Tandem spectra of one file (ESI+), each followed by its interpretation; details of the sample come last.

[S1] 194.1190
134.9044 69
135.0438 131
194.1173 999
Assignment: Best ion formula, uncertain: C11H16NO2+. A better scan would help confirm this. (p = 0.81). Observed at 6.1 min.
Peak assignments: m/z 135.0438 C8H7O2+ loss of C3H9N; m/z 194.1173 C11H16NO2+ (precursor)

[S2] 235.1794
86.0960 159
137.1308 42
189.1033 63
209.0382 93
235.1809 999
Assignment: Best ion formula, uncertain: C14H23N2O+. Observed at 6.1 min.

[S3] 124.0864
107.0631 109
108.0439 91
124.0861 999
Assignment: Composition C6H10N3+; not identified further. A better scan would help confirm this. Observed at 6.6 min.

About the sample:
MS platform: maXis
Run details: run type: blank
Study: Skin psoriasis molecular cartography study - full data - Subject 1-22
